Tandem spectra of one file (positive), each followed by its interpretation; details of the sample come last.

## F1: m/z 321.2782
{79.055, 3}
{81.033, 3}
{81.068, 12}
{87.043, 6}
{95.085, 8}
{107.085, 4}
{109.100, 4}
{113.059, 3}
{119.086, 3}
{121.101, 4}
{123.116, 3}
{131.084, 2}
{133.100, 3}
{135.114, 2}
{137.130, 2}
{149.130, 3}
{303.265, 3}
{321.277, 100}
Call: The ion is C21H37O2+. This scan alone may not settle the call. Confidence 0.98. It comes off at 6.8 min.
Annotated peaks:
79.055 C6H7+
81.033 C5H5O+
81.068 C6H9+
87.043 C4H7O2+
95.085 C7H11+
107.085 C8H11+
109.100 C8H13+
113.059 C6H9O2+
119.086 C9H11+
121.101 C9H13+
123.116 C9H15+
131.084 C10H11+
133.100 C10H13+
137.130 C10H17+
149.130 C11H17+
303.265 C21H35O+ (loss of H2O)
321.277 C21H37O2+ (precursor)
Candidates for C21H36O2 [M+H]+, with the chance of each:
pregnanediol, CC(O)C1CCC2C3CCC4CC(O)CCC4(C)C3CCC12C, p=0.23
11,17-Dimethyl-5alpha-androstane-11beta,17beta-diol, CC1(O)CC2(C)C(CCC2(C)O)C2CCC3CCCCC3(C)C21, p=0.06
bolasterone m, CC1CC2CC(O)CCC2(C)C2CCC3(C)C(CCC3(C)O)C12, p=0.05
other, p=0.66

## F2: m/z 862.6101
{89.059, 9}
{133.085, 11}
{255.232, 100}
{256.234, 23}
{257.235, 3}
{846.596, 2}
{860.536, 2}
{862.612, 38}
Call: [M+NH4]+ of C42H84O16; probably CCCCCCCCCCCCCC(=O)OCCOCCOCCOCCOCCOCCOCCOCCOCCOCCOCCOCCOCCOCCO or a near isomer. Confidence 0.76. It comes off at 6.8 min.
Annotated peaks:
89.059 C4H9O2+
133.085 C6H13O3+
255.232 C16H31O2+
862.612 C42H88NO16+ (precursor)
Candidates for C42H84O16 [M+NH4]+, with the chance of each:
CCCCCCCCCCCCCC(=O)OCCOCCOCCOCCOCCOCCOCCOCCOCCOCCOCCOCCOCCOCCO, p=0.76
other, p=0.24

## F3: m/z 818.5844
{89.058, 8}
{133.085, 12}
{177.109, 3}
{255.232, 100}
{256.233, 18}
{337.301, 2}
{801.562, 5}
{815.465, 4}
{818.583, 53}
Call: Tentatively CCCCCCCCCCCCCC(=O)OCCOCCOCCOCCOCCOCCOCCOCCOCCOCCOCCOCCOCCO or a related isomer (C40H80O15, [M+NH4]+). This scan alone may not settle the call. Confidence 0.64. It comes off at 6.8 min.
Annotated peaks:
89.058 C4H9O2+
133.085 C6H13O3+
255.232 C16H31O2+
818.583 C40H84NO15+ (precursor)
Candidates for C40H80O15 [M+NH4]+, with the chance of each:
CCCCCCCCCCCCCC(=O)OCCOCCOCCOCCOCCOCCOCCOCCOCCOCCOCCOCCOCCO, p=0.64
other, p=0.36

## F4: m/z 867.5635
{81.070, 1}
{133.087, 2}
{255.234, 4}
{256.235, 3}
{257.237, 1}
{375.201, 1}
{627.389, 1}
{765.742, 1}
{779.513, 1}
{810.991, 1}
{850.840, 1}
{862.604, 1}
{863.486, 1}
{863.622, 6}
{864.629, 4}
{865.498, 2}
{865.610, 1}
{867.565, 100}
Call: Best ion formula, uncertain: C42H84NaO16+. This ion alone may not settle the call. It comes off at 6.8 min.

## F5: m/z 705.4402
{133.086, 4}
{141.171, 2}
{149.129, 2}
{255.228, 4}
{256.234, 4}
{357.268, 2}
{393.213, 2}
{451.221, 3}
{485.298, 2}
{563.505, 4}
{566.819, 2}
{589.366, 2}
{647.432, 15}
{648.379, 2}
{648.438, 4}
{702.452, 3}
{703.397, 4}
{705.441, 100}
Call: Best ion formula, uncertain: C36H65O13+. This scan alone may not settle the call. It comes off at 6.8 min.

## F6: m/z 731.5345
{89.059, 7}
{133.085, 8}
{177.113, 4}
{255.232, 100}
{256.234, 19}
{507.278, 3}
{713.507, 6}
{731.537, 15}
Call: Best ion formula, uncertain: C37H77O13+. The selected precursor is its M+2 isotope peak. Confidence 0.64. It comes off at 6.8 min.

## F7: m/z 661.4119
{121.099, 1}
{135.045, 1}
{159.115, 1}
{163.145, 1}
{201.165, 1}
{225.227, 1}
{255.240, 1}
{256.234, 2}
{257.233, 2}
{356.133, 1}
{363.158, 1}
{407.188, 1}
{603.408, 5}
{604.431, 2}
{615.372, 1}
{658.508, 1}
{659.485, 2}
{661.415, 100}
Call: The ion is C32H62NaO12+. This scan alone may not settle the call. It comes off at 6.9 min.

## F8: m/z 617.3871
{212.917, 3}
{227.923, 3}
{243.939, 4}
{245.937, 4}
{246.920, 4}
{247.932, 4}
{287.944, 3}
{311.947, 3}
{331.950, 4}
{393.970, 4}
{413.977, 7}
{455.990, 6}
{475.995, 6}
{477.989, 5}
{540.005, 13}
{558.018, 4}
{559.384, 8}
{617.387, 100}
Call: Best ion formula, uncertain: C30H58NaO11+. This scan alone may not settle the call. It comes off at 6.9 min.

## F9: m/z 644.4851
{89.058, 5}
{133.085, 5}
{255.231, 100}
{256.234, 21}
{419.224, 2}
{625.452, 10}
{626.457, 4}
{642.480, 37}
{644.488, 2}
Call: Best ion formula, uncertain: C34H71KNO7+. This ion alone may not settle the call. Confidence 0.72. It comes off at 6.9 min.
Annotated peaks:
255.231 C16H31O2+
644.488 C34H71KNO7+ (precursor)

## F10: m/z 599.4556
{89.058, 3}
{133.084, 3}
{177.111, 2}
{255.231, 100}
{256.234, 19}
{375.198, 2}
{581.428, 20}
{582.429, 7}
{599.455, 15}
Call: Best ion formula, uncertain: C40H59N2O2+. The call may need more than this one scan. Confidence 0.65. It comes off at 6.9 min.
Annotated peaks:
255.231 C16H31O2+
599.455 C40H59N2O2+ (precursor)
Candidates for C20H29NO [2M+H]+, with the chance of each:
2-Undecyl-4(1H)-quinolinone, CCCCCCCCCCCc1cc(=O)c2ccccc2[nH]1, p=0.30
other, p=0.70

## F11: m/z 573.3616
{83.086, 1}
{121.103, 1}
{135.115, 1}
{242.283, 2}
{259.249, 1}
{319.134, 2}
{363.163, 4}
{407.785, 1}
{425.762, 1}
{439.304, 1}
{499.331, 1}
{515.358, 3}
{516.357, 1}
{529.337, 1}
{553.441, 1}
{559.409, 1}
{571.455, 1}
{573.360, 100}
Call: The ion is C28H54NaO10+. This scan alone may not settle the call. It comes off at 6.9 min.

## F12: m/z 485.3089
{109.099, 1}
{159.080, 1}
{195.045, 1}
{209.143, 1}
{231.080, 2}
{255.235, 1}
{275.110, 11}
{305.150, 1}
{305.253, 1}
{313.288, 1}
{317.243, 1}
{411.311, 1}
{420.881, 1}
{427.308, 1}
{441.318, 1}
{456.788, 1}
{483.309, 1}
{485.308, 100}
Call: Ion C24H46NaO8+, likely [M+Na]+ of C24H46O8; structure open. This scan alone may not settle the call. Confidence 0.85. It comes off at 6.9 min.
Annotated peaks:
159.080 C11H11O+
313.288 C23H37+
317.243 C19H34NaO2+
411.311 C24H43O5+ (loss of H3NaO3)
441.318 C23H46NaO6+ (loss of CO2)
485.308 C24H46NaO8+ (precursor)
Candidates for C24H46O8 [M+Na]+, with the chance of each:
CCCCCCCCCCCCCC(=O)OCCOCCOCCOCCOCC(=O)O (in silico), p=0.17
other, p=0.83

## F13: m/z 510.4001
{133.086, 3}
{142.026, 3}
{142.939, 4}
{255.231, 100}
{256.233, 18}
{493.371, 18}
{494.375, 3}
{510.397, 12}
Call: Tentatively CCCCCCCCCCCCCC(=O)OCCOCCOCCOCCOCCOCCO or a related isomer (C26H52O8, [M+NH4]+). Confidence 0.60. It comes off at 6.9 min.
Annotated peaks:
255.231 C16H31O2+
493.371 C26H53O8+ (loss of NH3)
510.397 C26H56NO8+ (precursor)
Candidates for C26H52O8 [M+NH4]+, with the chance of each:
CCCCCCCCCCCCCC(=O)OCCOCCOCCOCCOCCOCCO, p=0.60
other, p=0.40

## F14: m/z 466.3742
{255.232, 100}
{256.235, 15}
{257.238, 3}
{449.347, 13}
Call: Tentatively CCCCCCCCCCCCCC(=O)OCCOCCOCCOCCOCCO or a related isomer (C24H48O7, [M+NH4]+). Confidence 0.67. It comes off at 6.9 min.
Annotated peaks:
255.232 C16H31O2+
449.347 C24H49O7+ (loss of NH3)
Candidates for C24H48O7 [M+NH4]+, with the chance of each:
CCCCCCCCCCCCCC(=O)OCCOCCOCCOCCOCCO, p=0.67
other, p=0.33

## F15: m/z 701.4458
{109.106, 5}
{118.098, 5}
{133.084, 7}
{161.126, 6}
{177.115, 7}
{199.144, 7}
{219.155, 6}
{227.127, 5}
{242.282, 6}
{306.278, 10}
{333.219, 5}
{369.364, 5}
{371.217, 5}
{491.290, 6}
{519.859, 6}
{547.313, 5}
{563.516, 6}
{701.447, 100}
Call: Best ion formula, uncertain: C35H66NaO12+. This ion alone may not settle the call. It comes off at 7.0 min.

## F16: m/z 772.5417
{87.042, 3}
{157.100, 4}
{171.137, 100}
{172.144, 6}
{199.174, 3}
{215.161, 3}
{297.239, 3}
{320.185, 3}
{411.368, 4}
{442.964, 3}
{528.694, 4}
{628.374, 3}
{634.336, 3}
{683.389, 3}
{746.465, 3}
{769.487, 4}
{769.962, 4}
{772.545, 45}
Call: Tentatively CCCCCCCC(=O)OCCOCCOCCOCCOCCOCCOCCOCCOCCOCCOCCOC(=O)CCCCCCC or a related isomer (C38H74O14, [M+NH4]+). This scan alone may not settle the call. Confidence 0.52. It comes off at 7.0 min.
Annotated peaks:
171.137 C10H19O2+
772.545 C38H78NO14+ (precursor)
Candidates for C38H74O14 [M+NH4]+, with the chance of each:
CCCCCCCC(=O)OCCOCCOCCOCCOCCOCCOCCOCCOCCOCCOCCOC(=O)CCCCCCC, p=0.23
CCCCCCCCCC(=O)OCCOCCOCCOCCOCCOCCOCCOCCOCCOCCOCCOC(=O)CCCCC, p=0.19
CCCCCCCC(=O)OCCOCCOCCOCCOCCOCCOCCOCCOCCOCCOCCOC(=O)C(CC)CCCC, p=0.11
CCCCC(CC)C(=O)OCCOCCOCCOCCOCCOCCOCCOCCOCCOCCOCCOC(=O)C(CC)CCCC, p=0.04
other, p=0.43

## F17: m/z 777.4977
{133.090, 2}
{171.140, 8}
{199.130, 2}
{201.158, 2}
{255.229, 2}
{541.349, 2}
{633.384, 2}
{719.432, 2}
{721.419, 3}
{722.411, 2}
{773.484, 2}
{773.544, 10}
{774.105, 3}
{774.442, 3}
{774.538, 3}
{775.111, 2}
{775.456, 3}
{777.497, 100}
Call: Best ion formula, uncertain: C38H74NaO14+. This scan alone may not settle the call. It comes off at 7.0 min.

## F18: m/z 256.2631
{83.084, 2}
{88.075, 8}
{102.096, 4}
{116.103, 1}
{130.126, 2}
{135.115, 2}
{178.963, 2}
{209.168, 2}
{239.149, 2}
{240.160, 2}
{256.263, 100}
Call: Ion C16H34NO+, likely [M+H]+ of C16H33NO; structure open. It comes off at 7.0 min.

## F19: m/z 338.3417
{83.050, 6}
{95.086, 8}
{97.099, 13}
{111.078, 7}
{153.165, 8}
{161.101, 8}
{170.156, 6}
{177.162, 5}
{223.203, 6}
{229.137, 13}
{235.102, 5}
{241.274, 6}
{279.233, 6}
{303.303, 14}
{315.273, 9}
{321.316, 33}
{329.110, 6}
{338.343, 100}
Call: A weak lead: FA 22:1 amide, C22H43NO, [M+H]+. It comes off at 7.1 min.

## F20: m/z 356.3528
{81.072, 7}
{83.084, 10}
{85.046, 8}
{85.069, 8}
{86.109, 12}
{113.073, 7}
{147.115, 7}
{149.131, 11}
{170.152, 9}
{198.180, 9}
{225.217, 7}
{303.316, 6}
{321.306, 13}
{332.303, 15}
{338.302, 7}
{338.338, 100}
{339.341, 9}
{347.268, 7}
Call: Ion C22H46NO2+, likely [M+H]+ of C22H45NO2; structure open. Confidence 0.76. It comes off at 7.1 min.
Annotated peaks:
83.084 C6H11+
149.131 C11H17+
170.152 C10H20NO+
338.338 C22H44NO+ (loss of H2O)

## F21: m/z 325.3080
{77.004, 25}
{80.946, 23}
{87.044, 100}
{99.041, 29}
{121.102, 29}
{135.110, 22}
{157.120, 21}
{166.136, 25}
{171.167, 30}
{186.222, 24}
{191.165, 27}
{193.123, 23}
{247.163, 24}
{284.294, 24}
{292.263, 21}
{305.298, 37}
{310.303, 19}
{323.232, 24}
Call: Best ion formula, uncertain: C21H41O2+. This scan alone may not settle the call. Much of the strong signal is not assigned to this ion. It comes off at 7.1 min.

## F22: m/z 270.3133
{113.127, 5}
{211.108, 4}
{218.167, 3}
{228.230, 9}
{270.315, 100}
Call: The ion is C18H40N+. This scan alone may not settle the call. It comes off at 7.1 min.

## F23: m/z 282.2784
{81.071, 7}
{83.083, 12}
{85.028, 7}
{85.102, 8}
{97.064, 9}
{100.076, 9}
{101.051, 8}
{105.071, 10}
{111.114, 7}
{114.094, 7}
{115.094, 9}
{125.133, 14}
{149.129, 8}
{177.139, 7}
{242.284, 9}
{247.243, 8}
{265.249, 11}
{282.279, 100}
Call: Best ion formula, uncertain: C18H36NO+. It comes off at 7.2 min.

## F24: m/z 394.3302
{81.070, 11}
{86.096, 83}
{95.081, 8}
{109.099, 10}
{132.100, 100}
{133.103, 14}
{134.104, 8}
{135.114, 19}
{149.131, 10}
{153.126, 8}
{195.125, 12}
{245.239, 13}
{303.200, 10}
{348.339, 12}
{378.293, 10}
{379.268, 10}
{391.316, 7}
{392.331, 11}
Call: A weak lead: FA 18:2 amide of leucine, C24H43NO3, [M+H]+. Confidence 0.58. It comes off at 7.2 min.
Annotated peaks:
81.070 C6H9+
86.096 C5H12N+
132.100 C6H14NO2+
149.131 C11H17+
153.126 C10H17O+

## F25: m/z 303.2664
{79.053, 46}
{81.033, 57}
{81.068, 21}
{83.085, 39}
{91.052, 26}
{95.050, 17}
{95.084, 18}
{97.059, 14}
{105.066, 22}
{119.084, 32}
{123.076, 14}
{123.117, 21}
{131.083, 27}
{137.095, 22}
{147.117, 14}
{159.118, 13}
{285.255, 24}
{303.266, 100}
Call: Ion C21H35O+, likely [M+H]+ of C21H34O; structure open. This scan alone may not settle the call. Confidence 0.73. It comes off at 7.3 min.
Annotated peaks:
79.053 C6H7+
81.033 C5H5O+
81.068 C6H9+
83.085 C6H11+
95.050 C6H7O+
95.084 C7H11+
119.084 C9H11+
123.117 C9H15+
137.095 C9H13O+
147.117 C11H15+
285.255 C21H33+ (loss of H2O)
303.266 C21H35O+ (precursor)
Candidates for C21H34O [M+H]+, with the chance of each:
2-[(8Z,11Z)-heptadeca-8,11-dienyl]furan, CCCCCC=CCC=CCCCCCCCc1ccco1, p=0.25
other, p=0.75

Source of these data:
Species: Homo sapiens
MS platform: maXis
Study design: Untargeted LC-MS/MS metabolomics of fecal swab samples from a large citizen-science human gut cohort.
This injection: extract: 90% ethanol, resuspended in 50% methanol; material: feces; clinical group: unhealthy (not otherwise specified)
Study: AmericanGut3K dataset
Keywords: Fecal
MassIVE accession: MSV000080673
